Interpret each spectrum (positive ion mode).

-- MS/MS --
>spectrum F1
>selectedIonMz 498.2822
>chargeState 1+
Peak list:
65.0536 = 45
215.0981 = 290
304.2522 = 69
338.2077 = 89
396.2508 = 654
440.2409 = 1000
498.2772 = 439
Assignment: Fragment formulas: 440.2409 C24H35NNaO5+, 396.2508 C23H35NNaO3+. Likely CC1=CC2C=C(C)C(C)C3C(CC(C)C)NC(=O)C23OC(=O)CC2OC(C)(C)OC2C(O)CC1 (C27H41NO6, [M+Na]+). Estimated probability 0.81. RT 6.1 min.
Ranked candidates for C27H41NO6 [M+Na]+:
  0.81 CC1=CC2C=C(C)C(C)C3C(CC(C)C)NC(=O)C23OC(=O)CC2OC(C)(C)OC2C(O)CC1
  0.19 none of these

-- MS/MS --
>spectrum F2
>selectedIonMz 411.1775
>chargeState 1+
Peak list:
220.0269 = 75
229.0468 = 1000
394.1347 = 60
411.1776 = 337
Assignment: [M+Na]+ of C22H28O6; best candidate, uncertain: COc1c(C)c2c(c(O)c1CC=C(C)CCC=C(C)CCC(=O)O)C(=O)OC2. Estimated probability 0.52. RT 6.1 min.
Ranked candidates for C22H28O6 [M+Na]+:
  0.52 COc1c(C)c2c(c(O)c1CC=C(C)CCC=C(C)CCC(=O)O)C(=O)OC2
  0.10 COc1c(C)c2c(c(O)c1CC=C(C)CCCC(C)=CCC(=O)O)C(=O)OC2
  0.07 CCOC(=O)C1CCCC1C(C)=CCc1c(O)c2c(c(C)c1OC)COC2=O
  0.07 CCOC(=O)C(C)C1CCCC1=CCc1c(O)c2c(c(C)c1OC)COC2=O
  0.05 CCOC(=O)CC1CCCCC1=CCc1c(O)c2c(c(C)c1OC)COC2=O
  0.19 none of these

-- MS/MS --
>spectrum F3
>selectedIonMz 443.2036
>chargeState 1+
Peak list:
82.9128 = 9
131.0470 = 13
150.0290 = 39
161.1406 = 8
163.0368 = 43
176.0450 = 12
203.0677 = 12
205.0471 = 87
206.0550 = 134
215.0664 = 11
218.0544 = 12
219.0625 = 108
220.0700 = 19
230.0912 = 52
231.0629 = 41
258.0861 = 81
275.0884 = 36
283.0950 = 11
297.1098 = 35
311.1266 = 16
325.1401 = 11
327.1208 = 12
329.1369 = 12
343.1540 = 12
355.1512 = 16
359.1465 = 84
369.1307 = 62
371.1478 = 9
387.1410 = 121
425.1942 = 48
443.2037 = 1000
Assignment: Neutral losses: H2O to 425.1942, C4H8 to 387.1410. [M+Na]+ of C23H32O7; a weak lead is COc1cc(=O)oc(C(C)=CC(C)(O)C(O)C(C)=CC2(C)OC(C)C3(C)OC23)c1C or something close to it. Estimated probability 0.62. RT 3.5 min.
Ranked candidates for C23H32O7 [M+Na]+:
  0.24 COc1cc(=O)oc(C(C)=CC(C)(O)C(O)C(C)=CC2(C)OC(C)C3(C)OC23)c1C
  0.16 Norpenicyrone, COc1cc(=O)oc(C(C)(O)C=C(C)C(O)C(C)=CC2(C)OC(C)C3(C)OC23)c1C
  0.60 none of these

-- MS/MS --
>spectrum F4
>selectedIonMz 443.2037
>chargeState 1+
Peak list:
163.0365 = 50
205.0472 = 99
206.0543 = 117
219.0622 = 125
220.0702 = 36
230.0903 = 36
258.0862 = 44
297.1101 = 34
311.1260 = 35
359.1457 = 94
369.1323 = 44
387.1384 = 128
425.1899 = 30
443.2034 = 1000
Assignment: Ion formula C23H32NaO7+; adduct and structure open. Estimated probability 0.99. RT 3.6 min.

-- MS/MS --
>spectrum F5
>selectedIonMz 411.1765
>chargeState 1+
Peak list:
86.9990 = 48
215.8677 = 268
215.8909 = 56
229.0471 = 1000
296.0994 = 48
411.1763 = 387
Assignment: [M+Na]+ of C22H28O6; a weak lead is COc1c(C)c2c(c(O)c1CC=C(C)CCC=C(C)CCC(=O)O)C(=O)OC2 or something close to it. A better scan would help confirm this. Estimated probability 0.65. RT 6.0 min.
Ranked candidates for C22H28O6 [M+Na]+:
  0.41 COc1c(C)c2c(c(O)c1CC=C(C)CCC=C(C)CCC(=O)O)C(=O)OC2
  0.06 CCC1(CC(=O)O)CCCCC1=CCc1c(O)c2c(c(C)c1OC)COC2=O
  0.04 CCOC(=O)C1CCCC1C(C)=CCc1c(O)c2c(c(C)c1OC)COC2=O
  0.04 CCOC(=O)C(C)C1CCCC1=CCc1c(O)c2c(c(C)c1OC)COC2=O
  0.03 CCOC(=O)CC1CCCCC1=CCc1c(O)c2c(c(C)c1OC)COC2=O
  0.42 none of these

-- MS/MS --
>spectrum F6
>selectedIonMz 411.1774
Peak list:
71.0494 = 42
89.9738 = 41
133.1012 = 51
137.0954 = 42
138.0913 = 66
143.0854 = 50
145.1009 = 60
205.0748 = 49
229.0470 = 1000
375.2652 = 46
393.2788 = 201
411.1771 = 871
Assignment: Peaks explained: 229.0470 C11H10NaO4+, 145.1009 C11H13+, 143.0854 C11H11+, 133.1012 C10H13+. C22H28NaO6+; most likely C22H28O6 as [M+Na]+. No structure assigned. Estimated probability 0.86. RT 6.1 min.
Ranked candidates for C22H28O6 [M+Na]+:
  0.24 COc1c(C)c2c(c(O)c1CC=C(C)CCC=C(C)CCC(=O)O)C(=O)OC2
  0.06 CCOC(=O)C1CCCC1C(C)=CCc1c(O)c2c(c(C)c1OC)COC2=O
  0.06 COc1c(C)c2c(c(O)c1CC=C(C)CCCC(C)=CCC(=O)O)C(=O)OC2
  0.05 CCOC(=O)C(C)C1CCCC1=CCc1c(O)c2c(c(C)c1OC)COC2=O
  0.04 CCOC(=O)CC1CCCCC1=CCc1c(O)c2c(c(C)c1OC)COC2=O
  0.55 none of these

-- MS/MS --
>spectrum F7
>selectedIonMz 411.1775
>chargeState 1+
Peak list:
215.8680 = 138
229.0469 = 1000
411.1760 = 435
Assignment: Likely COc1c(C)c2c(c(O)c1CC=C(C)CCC=C(C)CCC(=O)O)C(=O)OC2 or a close isomer (C22H28O6, [M+Na]+). Class: Isocoumarans. Estimated probability 0.70. RT 6.0 min.
Ranked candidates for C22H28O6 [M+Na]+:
  0.46 COc1c(C)c2c(c(O)c1CC=C(C)CCC=C(C)CCC(=O)O)C(=O)OC2
  0.06 CCC1(CC(=O)O)CCCCC1=CCc1c(O)c2c(c(C)c1OC)COC2=O
  0.04 CCOC(=O)C1CCCC1C(C)=CCc1c(O)c2c(c(C)c1OC)COC2=O
  0.04 CCOC(=O)C(C)C1CCCC1=CCc1c(O)c2c(c(C)c1OC)COC2=O
  0.04 CCOC(=O)CC1CCCCC1=CCc1c(O)c2c(c(C)c1OC)COC2=O
  0.36 none of these

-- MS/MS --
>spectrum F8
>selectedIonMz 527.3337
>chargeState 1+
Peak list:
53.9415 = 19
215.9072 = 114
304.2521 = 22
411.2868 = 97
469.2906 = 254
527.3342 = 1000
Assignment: C30H48NaO6+; most likely C30H48O6 as [M+Na]+. No structure assigned. RT 6.1 min.

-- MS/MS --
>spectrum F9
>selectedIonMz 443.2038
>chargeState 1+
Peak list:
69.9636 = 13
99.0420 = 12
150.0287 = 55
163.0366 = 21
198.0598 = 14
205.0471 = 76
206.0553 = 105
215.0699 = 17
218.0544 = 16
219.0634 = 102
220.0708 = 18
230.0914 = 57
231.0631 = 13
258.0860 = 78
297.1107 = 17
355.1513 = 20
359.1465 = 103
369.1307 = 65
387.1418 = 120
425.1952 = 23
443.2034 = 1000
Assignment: Neutral losses: C4H8 to 387.1418. [M+Na]+ of C23H32O7; a weak lead is COc1cc(=O)oc(C(C)=CC(C)(O)C(O)C(C)=CC2(C)OC(C)C3(C)OC23)c1C or something close to it. Estimated probability 0.62. RT 3.6 min.
Ranked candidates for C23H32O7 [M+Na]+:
  0.23 COc1cc(=O)oc(C(C)=CC(C)(O)C(O)C(C)=CC2(C)OC(C)C3(C)OC23)c1C
  0.16 Norpenicyrone, COc1cc(=O)oc(C(C)(O)C=C(C)C(O)C(C)=CC2(C)OC(C)C3(C)OC23)c1C
  0.61 none of these

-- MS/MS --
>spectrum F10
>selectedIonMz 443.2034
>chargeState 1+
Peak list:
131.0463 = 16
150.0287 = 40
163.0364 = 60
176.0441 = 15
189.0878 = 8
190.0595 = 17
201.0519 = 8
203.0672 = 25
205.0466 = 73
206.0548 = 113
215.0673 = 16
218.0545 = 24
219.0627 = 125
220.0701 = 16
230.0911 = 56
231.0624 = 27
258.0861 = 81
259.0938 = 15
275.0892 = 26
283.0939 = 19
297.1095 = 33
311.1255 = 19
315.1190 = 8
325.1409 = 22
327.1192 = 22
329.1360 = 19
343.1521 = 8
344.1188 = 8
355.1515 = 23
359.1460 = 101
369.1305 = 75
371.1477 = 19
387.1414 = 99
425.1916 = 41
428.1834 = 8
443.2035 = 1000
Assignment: Neutral losses: C4H8 to 387.1414. Fragment formulas: 387.1414 C19H24NaO7+, 359.1460 C18H24NaO6+, 219.0627 C10H12NaO4+. [M+Na]+ of C23H32O7; a weak lead is COc1cc(=O)oc(C(C)=CC(C)(O)C(O)C(C)=CC2(C)OC(C)C3(C)OC23)c1C or something close to it. Estimated probability 0.62. RT 3.5 min.
Ranked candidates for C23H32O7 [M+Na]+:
  0.24 COc1cc(=O)oc(C(C)=CC(C)(O)C(O)C(C)=CC2(C)OC(C)C3(C)OC23)c1C
  0.16 Norpenicyrone, COc1cc(=O)oc(C(C)(O)C=C(C)C(O)C(C)=CC2(C)OC(C)C3(C)OC23)c1C
  0.60 none of these

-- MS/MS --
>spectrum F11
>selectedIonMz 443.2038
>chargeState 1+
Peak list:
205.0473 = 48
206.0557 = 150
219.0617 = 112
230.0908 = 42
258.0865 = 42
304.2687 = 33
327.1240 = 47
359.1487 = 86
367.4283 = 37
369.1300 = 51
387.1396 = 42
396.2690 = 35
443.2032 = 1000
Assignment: [M+Na]+ of C23H32O7; a weak lead is COc1cc(=O)oc(C(C)=CC(C)(O)C(O)C(C)=CC2(C)OC(C)C3(C)OC23)c1C or something close to it. Estimated probability 0.59. RT 3.6 min.
Ranked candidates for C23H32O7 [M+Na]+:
  0.22 COc1cc(=O)oc(C(C)=CC(C)(O)C(O)C(C)=CC2(C)OC(C)C3(C)OC23)c1C
  0.16 Norpenicyrone, COc1cc(=O)oc(C(C)(O)C=C(C)C(O)C(C)=CC2(C)OC(C)C3(C)OC23)c1C
  0.62 none of these

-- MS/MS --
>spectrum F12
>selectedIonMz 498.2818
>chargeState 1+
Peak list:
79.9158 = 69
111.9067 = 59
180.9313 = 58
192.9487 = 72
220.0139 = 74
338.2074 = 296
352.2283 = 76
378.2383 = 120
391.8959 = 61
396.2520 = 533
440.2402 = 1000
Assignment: Likely CC1=CC2C=C(C)C(C)C3C(CC(C)C)NC(=O)C23OC(=O)CC2OC(C)(C)OC2C(O)CC1 (C27H41NO6, [M+Na]+). Estimated probability 0.82. RT 6.1 min.
Ranked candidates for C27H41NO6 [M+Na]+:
  0.82 CC1=CC2C=C(C)C(C)C3C(CC(C)C)NC(=O)C23OC(=O)CC2OC(C)(C)OC2C(O)CC1
  0.18 none of these

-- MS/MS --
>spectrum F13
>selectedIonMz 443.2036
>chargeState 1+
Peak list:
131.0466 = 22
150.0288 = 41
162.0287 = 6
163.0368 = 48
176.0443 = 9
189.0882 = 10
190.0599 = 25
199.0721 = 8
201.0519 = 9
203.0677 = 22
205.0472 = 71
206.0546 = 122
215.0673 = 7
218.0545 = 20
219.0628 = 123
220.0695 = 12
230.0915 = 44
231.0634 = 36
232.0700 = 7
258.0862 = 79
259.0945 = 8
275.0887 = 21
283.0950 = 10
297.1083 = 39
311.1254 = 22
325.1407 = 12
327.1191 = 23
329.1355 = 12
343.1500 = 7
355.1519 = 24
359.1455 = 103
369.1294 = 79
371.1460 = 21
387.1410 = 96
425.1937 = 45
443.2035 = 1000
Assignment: Neutral losses: H2O to 425.1937, C4H8 to 387.1410. [M+Na]+ of C23H32O7; a weak lead is COc1cc(=O)oc(C(C)=CC(C)(O)C(O)C(C)=CC2(C)OC(C)C3(C)OC23)c1C or something close to it. Class: Pyrans. Estimated probability 0.62. RT 3.5 min.
Ranked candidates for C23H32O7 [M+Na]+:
  0.24 COc1cc(=O)oc(C(C)=CC(C)(O)C(O)C(C)=CC2(C)OC(C)C3(C)OC23)c1C
  0.16 Norpenicyrone, COc1cc(=O)oc(C(C)(O)C=C(C)C(O)C(C)=CC2(C)OC(C)C3(C)OC23)c1C
  0.60 none of these

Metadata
Preparation in this study: LC-accurate mass MS/MS in positive ESI mode with a PFP column; mixtures of compound standards.
Method: positive ESI, PFP column
Run type: standard
Material: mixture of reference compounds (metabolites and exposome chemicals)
Dataset: 2022 CASMI Contest - Raw Data
